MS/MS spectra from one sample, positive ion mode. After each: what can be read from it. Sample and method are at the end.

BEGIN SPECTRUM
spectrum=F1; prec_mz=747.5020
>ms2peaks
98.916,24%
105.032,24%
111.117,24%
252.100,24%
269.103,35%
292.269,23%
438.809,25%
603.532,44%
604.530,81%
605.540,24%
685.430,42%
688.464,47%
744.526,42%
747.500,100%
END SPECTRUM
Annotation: Tentative composition C43H71O10+. A better scan would help confirm this. Much of the strong signal is not assigned to this ion. Observed at 11.9 min.

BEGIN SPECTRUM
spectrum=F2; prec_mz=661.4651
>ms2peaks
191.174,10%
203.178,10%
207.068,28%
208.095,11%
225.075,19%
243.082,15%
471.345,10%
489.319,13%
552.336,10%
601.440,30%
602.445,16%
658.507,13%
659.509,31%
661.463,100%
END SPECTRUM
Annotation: Neutral losses: C2H4O2 to 601.440. Formula: undetermined. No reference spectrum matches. Observed at 12.2 min.

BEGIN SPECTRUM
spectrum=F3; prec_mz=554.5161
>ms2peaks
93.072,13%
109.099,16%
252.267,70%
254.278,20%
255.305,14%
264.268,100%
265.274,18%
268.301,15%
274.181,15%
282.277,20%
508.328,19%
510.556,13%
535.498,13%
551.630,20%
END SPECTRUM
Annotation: A weak lead: Cer 34:1;O3, C34H67NO4, [M+H]+. Observed at 12.4 min.

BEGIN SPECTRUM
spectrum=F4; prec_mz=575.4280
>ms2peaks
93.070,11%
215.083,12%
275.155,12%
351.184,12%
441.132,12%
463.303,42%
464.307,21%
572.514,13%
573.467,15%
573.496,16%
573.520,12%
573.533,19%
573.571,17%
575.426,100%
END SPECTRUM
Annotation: Tentative composition C33H60NaO6+. A better scan would help confirm this. Much of the strong signal is not assigned to this ion. Observed at 12.6 min.

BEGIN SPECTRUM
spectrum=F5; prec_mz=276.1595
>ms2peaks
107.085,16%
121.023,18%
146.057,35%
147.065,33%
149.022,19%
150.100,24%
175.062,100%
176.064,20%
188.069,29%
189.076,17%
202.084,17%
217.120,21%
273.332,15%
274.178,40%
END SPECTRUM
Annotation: Likely formula C16H21NO3 ([M+H]+, ion C16H22NO3+). Much of the strong signal is not assigned to this ion. Observed at 12.6 min.

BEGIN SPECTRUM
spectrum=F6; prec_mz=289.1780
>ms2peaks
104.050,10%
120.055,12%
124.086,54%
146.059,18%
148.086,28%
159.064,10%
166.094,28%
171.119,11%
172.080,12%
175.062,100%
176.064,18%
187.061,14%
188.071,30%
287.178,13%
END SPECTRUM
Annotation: Tentative composition C18H25O3+. This spectrum alone may not be enough to confirm it. Much of the strong signal is not assigned to this ion. Observed at 13.1 min.

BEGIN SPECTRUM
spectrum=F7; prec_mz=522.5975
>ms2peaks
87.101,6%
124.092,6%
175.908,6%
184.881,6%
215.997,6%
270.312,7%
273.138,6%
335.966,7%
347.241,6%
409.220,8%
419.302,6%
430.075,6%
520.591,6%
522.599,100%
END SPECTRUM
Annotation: Tentative composition C36H76N+. Observed at 13.2 min.

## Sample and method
Sample origin: Pseudomonas aeruginosa
Mass spectrometer: maXis
Study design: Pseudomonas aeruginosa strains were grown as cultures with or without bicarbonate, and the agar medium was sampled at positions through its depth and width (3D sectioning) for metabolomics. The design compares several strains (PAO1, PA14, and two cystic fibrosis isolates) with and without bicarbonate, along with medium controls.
Treatment: bicarbonate
Strain: PAO1
Data set: Bicarbonate and Pseudomonas 3D
Accession: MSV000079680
